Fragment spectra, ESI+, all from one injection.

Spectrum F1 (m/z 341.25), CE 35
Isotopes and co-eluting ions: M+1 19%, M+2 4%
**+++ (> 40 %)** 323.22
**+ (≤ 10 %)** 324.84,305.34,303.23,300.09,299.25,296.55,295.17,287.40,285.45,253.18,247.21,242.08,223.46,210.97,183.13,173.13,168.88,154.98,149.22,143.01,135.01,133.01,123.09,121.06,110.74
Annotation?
Ion formula probably C23H33O2+. The call may need more than this one scan. RT 93.8 min.

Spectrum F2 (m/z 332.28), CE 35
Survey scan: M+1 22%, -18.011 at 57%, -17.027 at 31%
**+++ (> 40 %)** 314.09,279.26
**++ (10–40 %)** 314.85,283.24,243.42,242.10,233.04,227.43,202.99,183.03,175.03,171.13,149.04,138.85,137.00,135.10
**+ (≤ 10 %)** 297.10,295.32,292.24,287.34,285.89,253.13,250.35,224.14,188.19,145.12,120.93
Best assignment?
Ion formula probably C18H38NO4+. The call may need more than this one scan. RT 93.8 min.

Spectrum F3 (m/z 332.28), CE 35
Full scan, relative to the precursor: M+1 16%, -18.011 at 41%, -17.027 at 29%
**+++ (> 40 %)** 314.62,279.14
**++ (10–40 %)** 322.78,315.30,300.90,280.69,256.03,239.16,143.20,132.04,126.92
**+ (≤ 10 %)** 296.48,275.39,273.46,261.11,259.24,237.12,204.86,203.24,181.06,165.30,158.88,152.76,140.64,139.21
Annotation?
Ion formula probably C18H38NO4+. The call may need more than this one scan. RT 93.9 min.

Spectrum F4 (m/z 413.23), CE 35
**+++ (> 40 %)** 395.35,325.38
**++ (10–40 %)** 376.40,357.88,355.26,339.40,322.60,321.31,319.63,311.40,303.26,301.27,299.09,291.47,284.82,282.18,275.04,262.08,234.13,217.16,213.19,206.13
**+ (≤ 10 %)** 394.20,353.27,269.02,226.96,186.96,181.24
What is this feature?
Ion formula probably C25H33O5+. The call may need more than this one scan. RT 93.9 min.

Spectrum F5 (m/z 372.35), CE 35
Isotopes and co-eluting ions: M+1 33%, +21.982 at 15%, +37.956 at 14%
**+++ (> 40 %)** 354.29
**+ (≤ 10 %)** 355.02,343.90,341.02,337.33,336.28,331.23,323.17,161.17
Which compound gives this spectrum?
Ion formula probably C22H46NO3+. The call may need more than this one scan. RT 93.9 min.

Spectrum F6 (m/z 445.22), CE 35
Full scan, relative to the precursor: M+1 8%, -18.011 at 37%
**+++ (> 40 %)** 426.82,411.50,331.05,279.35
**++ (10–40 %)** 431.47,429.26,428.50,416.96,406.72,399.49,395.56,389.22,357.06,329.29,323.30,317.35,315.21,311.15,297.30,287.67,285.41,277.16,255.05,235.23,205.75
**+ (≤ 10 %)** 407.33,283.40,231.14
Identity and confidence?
Ion formula probably C25H33O7+. The call may need more than this one scan. RT 94.0 min.

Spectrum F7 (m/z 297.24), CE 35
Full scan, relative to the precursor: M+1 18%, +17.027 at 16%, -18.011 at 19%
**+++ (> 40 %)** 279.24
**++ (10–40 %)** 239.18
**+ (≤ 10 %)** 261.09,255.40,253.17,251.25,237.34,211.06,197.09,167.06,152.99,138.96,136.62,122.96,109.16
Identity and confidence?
The ion is C18H33O3+. This scan alone may not settle the call. RT 94.0 min.

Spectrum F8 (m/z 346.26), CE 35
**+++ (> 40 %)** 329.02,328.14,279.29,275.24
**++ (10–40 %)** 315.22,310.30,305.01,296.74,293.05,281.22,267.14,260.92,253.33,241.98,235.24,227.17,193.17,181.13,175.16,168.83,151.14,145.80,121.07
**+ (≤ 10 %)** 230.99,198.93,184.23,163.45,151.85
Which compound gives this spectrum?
Ion formula probably C18H36NO5+. The call may need more than this one scan. The spectrum may be mixed. RT 94.0 min.

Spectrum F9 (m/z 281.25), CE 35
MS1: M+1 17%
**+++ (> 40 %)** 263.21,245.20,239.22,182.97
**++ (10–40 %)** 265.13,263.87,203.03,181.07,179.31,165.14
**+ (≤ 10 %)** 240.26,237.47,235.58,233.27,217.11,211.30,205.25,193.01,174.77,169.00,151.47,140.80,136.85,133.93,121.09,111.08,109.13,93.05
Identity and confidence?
Ion formula probably C18H33O2+. The call may need more than this one scan. RT 94.0 min.

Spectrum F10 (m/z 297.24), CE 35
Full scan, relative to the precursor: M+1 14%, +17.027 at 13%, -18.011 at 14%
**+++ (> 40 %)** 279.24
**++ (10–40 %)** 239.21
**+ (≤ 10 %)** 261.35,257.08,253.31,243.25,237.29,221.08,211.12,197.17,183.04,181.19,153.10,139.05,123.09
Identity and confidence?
The ion is C18H33O3+. This scan alone may not settle the call. RT 94.0 min.

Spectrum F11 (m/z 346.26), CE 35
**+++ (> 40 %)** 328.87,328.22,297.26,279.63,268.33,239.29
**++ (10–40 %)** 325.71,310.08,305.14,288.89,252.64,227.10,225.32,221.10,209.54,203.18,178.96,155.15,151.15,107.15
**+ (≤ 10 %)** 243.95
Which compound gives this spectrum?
Ion formula probably C18H36NO5+. The call may need more than this one scan. The spectrum may be mixed. RT 94.1 min.

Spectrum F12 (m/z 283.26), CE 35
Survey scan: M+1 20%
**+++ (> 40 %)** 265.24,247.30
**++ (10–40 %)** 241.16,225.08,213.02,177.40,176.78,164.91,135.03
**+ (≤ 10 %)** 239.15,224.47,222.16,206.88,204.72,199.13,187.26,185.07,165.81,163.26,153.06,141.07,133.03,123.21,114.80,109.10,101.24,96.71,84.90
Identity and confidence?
Ion formula probably C18H35O2+. The call may need more than this one scan. RT 94.1 min.

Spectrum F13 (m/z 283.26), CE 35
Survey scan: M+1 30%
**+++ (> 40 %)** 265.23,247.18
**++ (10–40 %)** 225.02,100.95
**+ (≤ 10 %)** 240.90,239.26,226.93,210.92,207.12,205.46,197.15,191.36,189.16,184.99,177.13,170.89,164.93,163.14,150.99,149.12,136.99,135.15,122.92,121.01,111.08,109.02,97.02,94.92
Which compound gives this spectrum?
Ion formula probably C18H35O2+. The call may need more than this one scan. RT 94.2 min.

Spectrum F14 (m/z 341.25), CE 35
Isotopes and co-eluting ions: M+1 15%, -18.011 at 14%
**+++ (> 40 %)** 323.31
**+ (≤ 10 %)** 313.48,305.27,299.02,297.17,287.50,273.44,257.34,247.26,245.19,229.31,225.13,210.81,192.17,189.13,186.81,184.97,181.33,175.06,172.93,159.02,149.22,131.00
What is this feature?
Ion formula probably C23H33O2+. The call may need more than this one scan. RT 94.2 min.

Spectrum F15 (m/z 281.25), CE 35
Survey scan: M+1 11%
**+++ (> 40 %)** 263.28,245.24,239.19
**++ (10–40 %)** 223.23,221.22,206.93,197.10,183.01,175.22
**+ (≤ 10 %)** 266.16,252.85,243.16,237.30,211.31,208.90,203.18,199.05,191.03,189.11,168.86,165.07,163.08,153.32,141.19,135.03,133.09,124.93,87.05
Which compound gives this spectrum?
Ion formula probably C18H33O2+. The call may need more than this one scan. RT 94.2 min.

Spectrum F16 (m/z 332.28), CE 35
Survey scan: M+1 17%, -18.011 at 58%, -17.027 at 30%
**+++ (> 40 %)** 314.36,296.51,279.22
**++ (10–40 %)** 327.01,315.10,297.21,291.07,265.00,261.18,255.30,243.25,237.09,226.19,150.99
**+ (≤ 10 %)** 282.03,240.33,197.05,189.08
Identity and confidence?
Ion formula probably C18H38NO4+. The call may need more than this one scan. RT 94.2 min.

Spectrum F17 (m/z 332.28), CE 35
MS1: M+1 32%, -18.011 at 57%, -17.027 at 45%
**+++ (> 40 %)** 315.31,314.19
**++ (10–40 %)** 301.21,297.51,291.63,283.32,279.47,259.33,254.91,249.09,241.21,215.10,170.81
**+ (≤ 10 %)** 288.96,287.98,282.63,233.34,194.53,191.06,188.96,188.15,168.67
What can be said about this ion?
Ion formula probably C18H38NO4+. The call may need more than this one scan. RT 94.3 min.

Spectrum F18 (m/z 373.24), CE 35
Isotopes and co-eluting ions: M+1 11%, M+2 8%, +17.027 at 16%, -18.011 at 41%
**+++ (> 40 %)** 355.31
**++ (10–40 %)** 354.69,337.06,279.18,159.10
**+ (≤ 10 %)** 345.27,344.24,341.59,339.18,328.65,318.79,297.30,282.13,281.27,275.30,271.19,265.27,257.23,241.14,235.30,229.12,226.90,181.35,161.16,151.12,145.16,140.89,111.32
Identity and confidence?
Ion formula probably C23H33O4+. The call may need more than this one scan. RT 94.4 min.

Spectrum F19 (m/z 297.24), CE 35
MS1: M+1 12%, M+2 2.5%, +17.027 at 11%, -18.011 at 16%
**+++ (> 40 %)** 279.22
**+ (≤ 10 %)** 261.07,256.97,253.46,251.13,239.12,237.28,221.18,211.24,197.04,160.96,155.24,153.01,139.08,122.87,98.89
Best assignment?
Ion formula probably C18H33O3+. The call may need more than this one scan. RT 94.4 min.

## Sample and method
Instrument: LTQ-FT (Thermo Fisher Scientific)
Sample: a blank or control run
Data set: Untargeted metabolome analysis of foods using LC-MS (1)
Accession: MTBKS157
